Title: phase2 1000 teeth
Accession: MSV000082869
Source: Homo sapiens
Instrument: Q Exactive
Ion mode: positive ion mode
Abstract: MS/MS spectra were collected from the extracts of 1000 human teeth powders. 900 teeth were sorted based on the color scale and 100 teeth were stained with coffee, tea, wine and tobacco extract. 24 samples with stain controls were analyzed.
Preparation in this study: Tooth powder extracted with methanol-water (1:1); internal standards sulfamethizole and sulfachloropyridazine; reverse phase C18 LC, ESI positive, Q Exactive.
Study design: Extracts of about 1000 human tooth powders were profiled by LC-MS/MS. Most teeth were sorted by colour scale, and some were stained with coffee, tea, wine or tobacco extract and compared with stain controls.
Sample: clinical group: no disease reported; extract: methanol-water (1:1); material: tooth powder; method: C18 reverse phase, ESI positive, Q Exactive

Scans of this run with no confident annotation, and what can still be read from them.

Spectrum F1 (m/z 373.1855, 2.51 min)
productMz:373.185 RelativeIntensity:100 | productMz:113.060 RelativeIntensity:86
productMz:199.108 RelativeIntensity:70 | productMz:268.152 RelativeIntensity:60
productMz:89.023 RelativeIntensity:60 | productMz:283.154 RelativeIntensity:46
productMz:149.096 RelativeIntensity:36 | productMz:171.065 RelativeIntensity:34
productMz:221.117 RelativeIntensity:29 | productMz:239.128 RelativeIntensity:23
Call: Fragments with one fitting formula: 149.096 C10H13O+, 113.060 C6H9O2+, 89.023 C3H5O3+.

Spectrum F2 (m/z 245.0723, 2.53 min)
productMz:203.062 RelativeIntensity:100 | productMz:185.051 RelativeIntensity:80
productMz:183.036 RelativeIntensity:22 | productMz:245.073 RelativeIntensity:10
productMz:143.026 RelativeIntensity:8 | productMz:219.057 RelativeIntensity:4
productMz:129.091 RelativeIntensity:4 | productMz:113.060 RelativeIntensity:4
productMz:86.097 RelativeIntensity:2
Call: Mass differences fit C2H2O to 203.062, C2H4O2 to 185.051. Candidate ion formulas, none certain: C14H14O2P+ 0.74; C10H11F2N2O3+ 0.12. If C14H14O2P+: fragments: 219.057 C12H12O2P+, 143.026 C6H8O2P+.

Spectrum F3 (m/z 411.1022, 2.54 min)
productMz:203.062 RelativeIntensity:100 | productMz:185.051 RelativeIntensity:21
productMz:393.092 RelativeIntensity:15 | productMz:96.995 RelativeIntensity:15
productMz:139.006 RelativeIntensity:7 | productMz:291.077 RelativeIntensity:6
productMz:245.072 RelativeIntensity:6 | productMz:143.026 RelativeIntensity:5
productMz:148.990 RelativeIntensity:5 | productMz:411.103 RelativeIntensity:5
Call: Mass differences fit H2O to 393.092.

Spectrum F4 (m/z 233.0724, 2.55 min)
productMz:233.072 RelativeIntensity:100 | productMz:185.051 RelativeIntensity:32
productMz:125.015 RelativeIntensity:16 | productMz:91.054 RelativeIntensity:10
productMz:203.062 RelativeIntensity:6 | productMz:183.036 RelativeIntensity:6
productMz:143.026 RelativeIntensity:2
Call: Ion C13H14O2P+, likely [M+H]+ of C13H13O2P; structure open. Class: Benzene and substituted derivatives. Confidence 0.76.
Possible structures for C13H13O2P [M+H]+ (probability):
- (Diphenylphosphoryl)methanol, O=P(CO)(c1ccccc1)c1ccccc1, p=46%
- none of these, p=54%
Peak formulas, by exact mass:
- 233.072 C13H14O2P+ (precursor)
- 143.026 C6H8O2P+

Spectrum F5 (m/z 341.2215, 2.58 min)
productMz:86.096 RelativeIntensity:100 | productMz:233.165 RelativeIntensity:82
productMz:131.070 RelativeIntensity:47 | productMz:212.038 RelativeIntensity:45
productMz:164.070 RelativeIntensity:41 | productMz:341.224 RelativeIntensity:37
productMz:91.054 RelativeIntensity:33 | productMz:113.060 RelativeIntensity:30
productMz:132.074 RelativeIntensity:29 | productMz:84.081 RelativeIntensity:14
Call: Ion C21H29N2O2+, likely [M+H]+ of C21H28N2O2; structure open. Confidence 0.78.
Peak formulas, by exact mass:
- 341.224 C21H29N2O2+ (precursor)
- 233.165 C14H21N2O+
- 164.070 C9H10NO2+
- 113.060 C6H9O2+
- 91.054 C7H7+
- 86.096 C5H12N+
- 84.081 C5H10N+

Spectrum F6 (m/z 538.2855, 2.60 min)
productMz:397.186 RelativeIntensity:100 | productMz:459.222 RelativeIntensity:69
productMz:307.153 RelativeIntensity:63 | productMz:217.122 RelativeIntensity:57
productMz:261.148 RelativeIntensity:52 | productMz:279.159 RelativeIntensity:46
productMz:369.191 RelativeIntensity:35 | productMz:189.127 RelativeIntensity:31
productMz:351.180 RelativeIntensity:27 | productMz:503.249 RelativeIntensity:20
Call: Mass differences fit H2O + NH3 to 503.249.

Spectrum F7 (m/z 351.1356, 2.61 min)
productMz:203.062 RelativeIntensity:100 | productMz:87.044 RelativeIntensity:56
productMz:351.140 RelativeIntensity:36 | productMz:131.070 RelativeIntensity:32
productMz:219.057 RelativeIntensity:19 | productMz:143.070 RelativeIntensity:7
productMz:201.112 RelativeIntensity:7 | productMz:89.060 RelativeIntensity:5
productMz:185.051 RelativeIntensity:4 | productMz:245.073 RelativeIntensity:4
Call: Fragments with one fitting formula: 143.070 C7H11O3+, 131.070 C6H11O3+, 87.044 C4H7O2+. Candidate ion formulas, none certain: C18H24O5P+ 0.73. If right, neutral C18H23O5P, [M+H]+.

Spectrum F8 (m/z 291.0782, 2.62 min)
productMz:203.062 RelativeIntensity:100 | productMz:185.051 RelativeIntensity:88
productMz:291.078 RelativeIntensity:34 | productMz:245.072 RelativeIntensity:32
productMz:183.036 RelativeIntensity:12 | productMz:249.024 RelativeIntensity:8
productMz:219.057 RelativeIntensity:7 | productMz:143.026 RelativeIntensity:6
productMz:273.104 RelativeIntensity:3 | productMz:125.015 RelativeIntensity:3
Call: Probably not a sample metabolite as such: calcium adduct ion, CaC13H17NO4+. Confidence 0.58.

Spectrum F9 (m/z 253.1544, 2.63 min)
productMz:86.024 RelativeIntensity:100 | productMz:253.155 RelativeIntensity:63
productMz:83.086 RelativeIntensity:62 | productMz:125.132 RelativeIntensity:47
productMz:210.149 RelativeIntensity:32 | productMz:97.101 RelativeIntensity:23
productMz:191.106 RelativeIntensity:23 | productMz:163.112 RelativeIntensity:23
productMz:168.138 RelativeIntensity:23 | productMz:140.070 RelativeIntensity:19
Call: Ion formula probably C13H21N2O3+. The call may need more than this one scan. Confidence 0.51.
Peak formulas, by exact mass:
- 253.155 C13H21N2O3+ (precursor)
- 210.149 C12H20NO2+
- 191.106 C12H15O2+
- 168.138 C10H18NO+
- 163.112 C11H15O+
- 140.070 C7H10NO2+
- 125.132 C9H17+
- 97.101 C7H13+
- 86.024 C3H4NO2+
- 83.086 C6H11+

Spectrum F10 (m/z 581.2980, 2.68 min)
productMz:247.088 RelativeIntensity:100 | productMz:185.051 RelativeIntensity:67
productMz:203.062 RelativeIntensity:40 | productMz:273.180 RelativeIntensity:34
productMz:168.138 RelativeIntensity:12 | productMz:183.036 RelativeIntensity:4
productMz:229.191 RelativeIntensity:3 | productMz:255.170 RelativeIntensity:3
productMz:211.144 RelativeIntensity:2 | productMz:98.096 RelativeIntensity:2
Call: Fragments with one fitting formula: 168.138 C10H18NO+. Candidate ion formulas, none certain: C29H46N2O8P+ 0.08.

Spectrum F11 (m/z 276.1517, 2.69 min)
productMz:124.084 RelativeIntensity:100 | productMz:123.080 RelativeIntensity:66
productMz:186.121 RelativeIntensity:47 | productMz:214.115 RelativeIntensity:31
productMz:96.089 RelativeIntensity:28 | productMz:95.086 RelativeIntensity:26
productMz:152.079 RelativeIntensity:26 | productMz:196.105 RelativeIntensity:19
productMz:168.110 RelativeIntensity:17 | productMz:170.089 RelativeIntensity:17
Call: Mass differences fit C6H12O6 to 96.089. Fragments with one fitting formula: 95.086 C7H11+.

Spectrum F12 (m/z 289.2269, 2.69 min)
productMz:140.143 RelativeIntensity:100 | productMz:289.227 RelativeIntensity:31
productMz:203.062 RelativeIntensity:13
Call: Tentatively Bupivacaine, CCCCN1CCCCC1C(=O)Nc1c(C)cccc1C (C18H28N2O, [M+H]+). Class: Carboxylic acids and derivatives. Confidence 0.64.
Possible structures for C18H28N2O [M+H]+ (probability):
- Bupivacaine, CCCCN1CCCCC1C(=O)Nc1c(C)cccc1C, p=64%
- none of these, p=36%
Peak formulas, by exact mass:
- 289.227 C18H29N2O+ (precursor)
- 140.143 C9H18N+

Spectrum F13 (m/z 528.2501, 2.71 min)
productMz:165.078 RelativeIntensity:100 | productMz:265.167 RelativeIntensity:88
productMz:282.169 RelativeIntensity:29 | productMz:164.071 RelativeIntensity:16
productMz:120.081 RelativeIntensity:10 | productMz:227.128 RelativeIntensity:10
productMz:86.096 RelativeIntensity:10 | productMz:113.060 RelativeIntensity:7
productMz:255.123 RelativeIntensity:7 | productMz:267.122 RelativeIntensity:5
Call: Fragments with one fitting formula: 120.081 C8H10N+, 113.060 C6H9O2+, 86.096 C5H12N+. Candidate ion formulas, none certain: C29H39NO6P+ 0.27.

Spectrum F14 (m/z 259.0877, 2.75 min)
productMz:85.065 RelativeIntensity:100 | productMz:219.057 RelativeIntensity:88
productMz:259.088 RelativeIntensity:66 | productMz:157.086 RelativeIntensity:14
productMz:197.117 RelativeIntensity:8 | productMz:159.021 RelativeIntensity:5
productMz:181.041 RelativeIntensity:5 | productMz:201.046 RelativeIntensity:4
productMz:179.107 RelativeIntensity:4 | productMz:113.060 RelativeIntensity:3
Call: Candidate ion formulas, none certain: C15H16O2P+ 0.57; C16H16ClO+ 0.21; C14H12FN2O2+ 0.20. If C15H16O2P+: assigned ions: 219.057 C12H12O2P+, 181.041 C9H10O2P+.

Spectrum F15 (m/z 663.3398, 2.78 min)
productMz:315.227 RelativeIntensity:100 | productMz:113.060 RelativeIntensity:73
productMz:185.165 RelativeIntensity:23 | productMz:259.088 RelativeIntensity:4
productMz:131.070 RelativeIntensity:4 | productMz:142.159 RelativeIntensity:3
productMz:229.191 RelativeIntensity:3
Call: Fragments with one fitting formula: 113.060 C6H9O2+.
